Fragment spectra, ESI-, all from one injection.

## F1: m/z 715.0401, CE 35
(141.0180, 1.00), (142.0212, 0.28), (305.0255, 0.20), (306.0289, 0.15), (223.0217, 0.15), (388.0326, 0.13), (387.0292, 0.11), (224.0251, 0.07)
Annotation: Reads as salt cluster ion (C18H27O18Na8-). Estimated probability 0.65. Retention 6.9 min.

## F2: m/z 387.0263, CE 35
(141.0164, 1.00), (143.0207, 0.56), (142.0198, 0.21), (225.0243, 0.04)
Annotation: Reads as salt cluster ion (C10H15O10Na4-). This scan alone may not settle the call. Estimated probability 0.77. Retention 6.9 min.

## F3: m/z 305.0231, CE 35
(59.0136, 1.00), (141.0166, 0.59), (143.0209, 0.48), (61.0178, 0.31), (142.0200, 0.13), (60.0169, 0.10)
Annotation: Reads as salt cluster ion (C8H12O8Na3-). Estimated probability 0.96. Retention 7.0 min.

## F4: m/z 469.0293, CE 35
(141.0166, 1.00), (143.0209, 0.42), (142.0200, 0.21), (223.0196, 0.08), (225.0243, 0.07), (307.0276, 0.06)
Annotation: Reads as salt cluster ion (C12H18O12Na5-). Estimated probability 0.61. Retention 7.0 min.

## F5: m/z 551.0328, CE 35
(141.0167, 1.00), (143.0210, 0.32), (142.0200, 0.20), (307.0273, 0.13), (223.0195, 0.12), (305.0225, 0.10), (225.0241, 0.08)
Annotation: Reads as salt cluster ion (C14H21O14Na6-). Estimated probability 0.70. Retention 7.0 min.

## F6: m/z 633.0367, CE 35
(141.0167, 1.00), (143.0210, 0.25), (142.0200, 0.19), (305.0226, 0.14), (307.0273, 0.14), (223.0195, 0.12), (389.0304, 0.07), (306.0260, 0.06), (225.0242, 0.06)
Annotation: Reads as salt cluster ion (C16H24O16Na7-). Estimated probability 0.75. Retention 7.0 min.

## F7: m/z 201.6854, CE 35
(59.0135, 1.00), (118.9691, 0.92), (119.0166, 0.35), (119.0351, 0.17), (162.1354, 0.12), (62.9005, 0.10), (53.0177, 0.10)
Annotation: No confident match or formula. The spectrum may be mixed. Retention 7.0 min.

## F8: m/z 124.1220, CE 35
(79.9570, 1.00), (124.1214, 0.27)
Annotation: Likely inorganic or metal-containing ion. Estimated probability 0.80. The spectrum may be mixed. Retention 7.0 min.

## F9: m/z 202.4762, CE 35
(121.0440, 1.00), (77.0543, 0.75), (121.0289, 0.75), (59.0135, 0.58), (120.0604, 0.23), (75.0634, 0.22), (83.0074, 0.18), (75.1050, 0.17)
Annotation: Likely multiply charged ion. This ion alone may not settle the call. Estimated probability 0.90. The spectrum may be mixed. Retention 7.0 min.

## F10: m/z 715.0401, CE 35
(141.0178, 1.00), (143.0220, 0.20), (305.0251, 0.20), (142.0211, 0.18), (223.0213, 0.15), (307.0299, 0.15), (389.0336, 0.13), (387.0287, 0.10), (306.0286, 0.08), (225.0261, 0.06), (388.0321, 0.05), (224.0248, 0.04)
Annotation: Reads as salt cluster ion (C18H27O18Na8-). Estimated probability 0.65. Retention 7.0 min.

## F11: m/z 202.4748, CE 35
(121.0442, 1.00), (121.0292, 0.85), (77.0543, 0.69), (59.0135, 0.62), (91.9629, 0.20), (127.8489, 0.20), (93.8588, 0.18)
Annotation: Likely multiply charged ion. This ion alone may not settle the call. Estimated probability 0.90. The spectrum may be mixed. Retention 7.0 min.

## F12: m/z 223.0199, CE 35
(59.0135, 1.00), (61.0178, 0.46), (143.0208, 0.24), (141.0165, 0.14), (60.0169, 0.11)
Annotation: Reads as salt cluster ion (C6H9O6Na2-). Estimated probability 0.97. Retention 7.0 min.

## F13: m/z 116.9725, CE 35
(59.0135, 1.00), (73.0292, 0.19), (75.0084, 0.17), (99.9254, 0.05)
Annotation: Unknown. Retention 7.0 min.

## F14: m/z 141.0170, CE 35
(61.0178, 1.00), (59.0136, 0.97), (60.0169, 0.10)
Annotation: Composition C4H6NaO4-; not identified further. This ion alone may not settle the call. Much of the strong signal is not assigned to this ion. Retention 7.0 min.

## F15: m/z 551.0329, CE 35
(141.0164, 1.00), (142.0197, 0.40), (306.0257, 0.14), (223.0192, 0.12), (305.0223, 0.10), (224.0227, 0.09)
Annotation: Reads as salt cluster ion (C14H21O14Na6-). Estimated probability 0.70. Retention 7.0 min.

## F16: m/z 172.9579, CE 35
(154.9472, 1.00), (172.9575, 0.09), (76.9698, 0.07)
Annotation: Likely inorganic or metal-containing ion. Estimated probability 0.80. Retention 7.1 min.

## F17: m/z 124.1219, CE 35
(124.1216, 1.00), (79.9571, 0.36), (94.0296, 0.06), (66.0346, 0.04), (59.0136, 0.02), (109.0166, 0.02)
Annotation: Likely inorganic or metal-containing ion. This scan alone may not settle the call. Estimated probability 0.78. Retention 7.1 min.

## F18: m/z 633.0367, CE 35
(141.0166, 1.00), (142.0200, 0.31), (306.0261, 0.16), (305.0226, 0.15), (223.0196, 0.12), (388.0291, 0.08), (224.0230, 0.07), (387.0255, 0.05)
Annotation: Reads as salt cluster ion (C16H24O16Na7-). Estimated probability 0.75. Retention 7.1 min.

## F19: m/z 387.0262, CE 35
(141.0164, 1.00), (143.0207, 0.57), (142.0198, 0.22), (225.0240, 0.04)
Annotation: Reads as salt cluster ion (C10H15O10Na4-). This scan alone may not settle the call. Estimated probability 0.77. Retention 7.1 min.

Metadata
Sample origin: Homo sapiens
MS platform: Thermo Orbitrap Fusion Lumos Tribrid
Study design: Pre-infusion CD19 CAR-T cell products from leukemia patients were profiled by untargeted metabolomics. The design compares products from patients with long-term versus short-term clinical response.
Material: pre-infusion CD19 CAR-T cells
Method: HILIC negative mode
Clinical group: leukemia
Sample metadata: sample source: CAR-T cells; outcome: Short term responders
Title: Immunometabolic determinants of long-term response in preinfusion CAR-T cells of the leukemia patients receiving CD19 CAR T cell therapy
